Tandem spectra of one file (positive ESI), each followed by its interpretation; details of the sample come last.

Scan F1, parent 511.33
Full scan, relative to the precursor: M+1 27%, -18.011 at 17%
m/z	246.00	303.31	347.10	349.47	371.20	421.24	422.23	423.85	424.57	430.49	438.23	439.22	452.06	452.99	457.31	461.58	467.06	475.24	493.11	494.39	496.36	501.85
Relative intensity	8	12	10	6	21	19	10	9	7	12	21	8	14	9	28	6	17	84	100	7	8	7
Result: Best ion formula, uncertain: C26H48NaO8+. The call may need more than this one scan. Retention 1230 s. CE 35.

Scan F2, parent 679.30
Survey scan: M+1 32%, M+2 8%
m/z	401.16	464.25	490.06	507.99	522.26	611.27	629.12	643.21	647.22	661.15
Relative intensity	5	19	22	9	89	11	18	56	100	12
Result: Best ion formula, uncertain: C35H43N4O10+. The call may need more than this one scan. Retention 1477 s. CE 35.

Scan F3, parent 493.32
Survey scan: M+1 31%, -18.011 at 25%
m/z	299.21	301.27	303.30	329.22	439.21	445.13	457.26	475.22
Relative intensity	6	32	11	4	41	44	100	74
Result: Best ion formula, uncertain: C28H45O7+. The call may need more than this one scan. Retention 1271 s. CE 35.

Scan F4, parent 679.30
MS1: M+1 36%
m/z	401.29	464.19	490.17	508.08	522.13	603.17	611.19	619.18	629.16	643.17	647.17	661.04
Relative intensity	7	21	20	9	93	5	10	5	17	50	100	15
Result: Best ion formula, uncertain: C35H43N4O10+. The call may need more than this one scan. Retention 1479 s. CE 35.

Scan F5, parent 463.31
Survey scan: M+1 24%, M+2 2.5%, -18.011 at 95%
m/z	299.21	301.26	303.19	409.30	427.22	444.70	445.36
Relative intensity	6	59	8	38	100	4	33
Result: Best ion formula, uncertain: C27H43O6+. The call may need more than this one scan. Retention 1306 s. CE 35.

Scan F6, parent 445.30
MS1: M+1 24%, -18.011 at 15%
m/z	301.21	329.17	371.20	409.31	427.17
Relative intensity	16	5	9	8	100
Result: Best ion formula, uncertain: C27H41O5+. The call may need more than this one scan. Retention 1305 s. CE 35.

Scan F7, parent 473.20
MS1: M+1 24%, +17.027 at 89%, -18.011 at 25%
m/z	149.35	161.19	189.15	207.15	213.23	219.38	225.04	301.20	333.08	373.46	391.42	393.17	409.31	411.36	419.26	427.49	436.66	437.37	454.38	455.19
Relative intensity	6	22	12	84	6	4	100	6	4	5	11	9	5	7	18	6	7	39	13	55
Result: Best ion formula, uncertain: C22H33O11+. The call may need more than this one scan. Retention 1395 s. CE 35.

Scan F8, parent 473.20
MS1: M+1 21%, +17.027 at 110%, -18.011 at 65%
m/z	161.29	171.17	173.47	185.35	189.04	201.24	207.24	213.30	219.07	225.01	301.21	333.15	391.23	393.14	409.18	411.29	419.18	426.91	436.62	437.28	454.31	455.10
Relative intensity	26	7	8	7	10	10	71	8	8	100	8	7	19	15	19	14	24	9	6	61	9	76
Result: Best ion formula, uncertain: C22H33O11+. The call may need more than this one scan. Retention 1399 s. CE 35.

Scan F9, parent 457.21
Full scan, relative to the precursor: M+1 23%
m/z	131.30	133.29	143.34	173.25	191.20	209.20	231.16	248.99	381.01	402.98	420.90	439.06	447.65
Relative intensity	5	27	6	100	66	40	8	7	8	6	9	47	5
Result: Best ion formula, uncertain: C22H33O10+. The call may need more than this one scan. Retention 1344 s. CE 35.

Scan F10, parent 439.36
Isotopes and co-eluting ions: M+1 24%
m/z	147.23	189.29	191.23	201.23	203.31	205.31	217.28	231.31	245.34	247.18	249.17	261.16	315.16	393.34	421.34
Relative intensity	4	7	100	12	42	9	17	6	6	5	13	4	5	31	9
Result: Best ion formula, uncertain: C30H47O2+. The call may need more than this one scan. Retention 1730 s. CE 35.

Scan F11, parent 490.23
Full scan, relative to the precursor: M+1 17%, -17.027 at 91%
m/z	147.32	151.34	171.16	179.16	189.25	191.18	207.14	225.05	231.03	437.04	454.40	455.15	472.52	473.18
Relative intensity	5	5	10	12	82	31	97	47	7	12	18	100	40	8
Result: Best ion formula, uncertain: C22H36NO11+. The call may need more than this one scan. Retention 1399 s. CE 35.

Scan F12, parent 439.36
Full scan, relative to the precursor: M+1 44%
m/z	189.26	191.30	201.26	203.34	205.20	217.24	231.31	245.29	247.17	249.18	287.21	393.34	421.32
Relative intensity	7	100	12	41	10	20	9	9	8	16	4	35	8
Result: Best ion formula, uncertain: C30H47O2+. The call may need more than this one scan. Retention 1723 s. CE 35.

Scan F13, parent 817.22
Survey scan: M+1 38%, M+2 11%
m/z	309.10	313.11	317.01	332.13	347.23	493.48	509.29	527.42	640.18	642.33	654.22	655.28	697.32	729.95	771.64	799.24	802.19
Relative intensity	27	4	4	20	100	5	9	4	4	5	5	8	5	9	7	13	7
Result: Best ion formula, uncertain: C38H41O20+. The call may need more than this one scan. Retention 1400 s. CE 35.

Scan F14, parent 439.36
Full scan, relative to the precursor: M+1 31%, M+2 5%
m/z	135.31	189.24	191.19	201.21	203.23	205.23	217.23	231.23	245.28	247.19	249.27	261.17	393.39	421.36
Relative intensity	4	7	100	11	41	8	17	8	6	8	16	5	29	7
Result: Best ion formula, uncertain: C30H47O2+. The call may need more than this one scan. Retention 1727 s. CE 35.

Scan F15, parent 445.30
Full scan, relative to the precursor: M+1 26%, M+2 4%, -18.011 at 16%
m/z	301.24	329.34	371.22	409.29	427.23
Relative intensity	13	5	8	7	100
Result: Best ion formula, uncertain: C27H41O5+. The call may need more than this one scan. Retention 1308 s. CE 35.

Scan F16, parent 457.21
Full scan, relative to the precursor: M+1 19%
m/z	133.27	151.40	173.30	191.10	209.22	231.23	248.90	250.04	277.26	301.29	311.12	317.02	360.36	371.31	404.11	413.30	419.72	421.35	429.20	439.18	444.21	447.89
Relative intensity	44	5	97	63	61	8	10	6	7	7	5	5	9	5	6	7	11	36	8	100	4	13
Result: Best ion formula, uncertain: C22H33O10+. The call may need more than this one scan. Retention 1349 s. CE 35.

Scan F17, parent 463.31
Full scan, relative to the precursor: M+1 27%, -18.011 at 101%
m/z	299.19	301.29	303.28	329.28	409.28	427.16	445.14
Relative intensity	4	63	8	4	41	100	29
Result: Best ion formula, uncertain: C27H43O6+. The call may need more than this one scan. Retention 1305 s. CE 35.

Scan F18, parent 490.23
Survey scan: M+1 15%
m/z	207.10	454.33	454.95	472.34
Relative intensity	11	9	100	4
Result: Best ion formula, uncertain: C22H36NO11+. The call may need more than this one scan. Retention 1342 s. CE 35.

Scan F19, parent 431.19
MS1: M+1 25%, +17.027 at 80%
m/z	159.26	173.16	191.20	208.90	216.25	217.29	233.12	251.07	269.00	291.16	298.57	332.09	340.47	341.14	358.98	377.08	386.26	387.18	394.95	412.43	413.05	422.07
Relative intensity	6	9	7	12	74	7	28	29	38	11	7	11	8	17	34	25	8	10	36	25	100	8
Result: Best ion formula, uncertain: C20H31O10+. The call may need more than this one scan. Retention 1390 s. CE 35.

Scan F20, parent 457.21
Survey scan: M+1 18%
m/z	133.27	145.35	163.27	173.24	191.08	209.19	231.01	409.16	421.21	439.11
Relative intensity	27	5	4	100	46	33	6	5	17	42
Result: Best ion formula, uncertain: C22H33O10+. The call may need more than this one scan. Retention 1346 s. CE 35.

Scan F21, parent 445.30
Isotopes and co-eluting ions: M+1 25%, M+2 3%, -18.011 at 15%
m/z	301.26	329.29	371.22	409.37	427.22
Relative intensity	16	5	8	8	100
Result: Best ion formula, uncertain: C27H41O5+. The call may need more than this one scan. Retention 1306 s. CE 35.

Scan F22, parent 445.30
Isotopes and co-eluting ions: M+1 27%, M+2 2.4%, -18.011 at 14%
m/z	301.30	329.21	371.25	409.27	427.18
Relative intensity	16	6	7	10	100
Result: Best ion formula, uncertain: C27H41O5+. The call may need more than this one scan. Retention 1310 s. CE 35.

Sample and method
Organism listed for the study: Spinacia oleracea
MS platform: LTQ-FT (Thermo Fisher Scientific)
Sample: tissue: leaf; cultivar: Kurohaminstarland; organism: Spinacia oleracea
Study: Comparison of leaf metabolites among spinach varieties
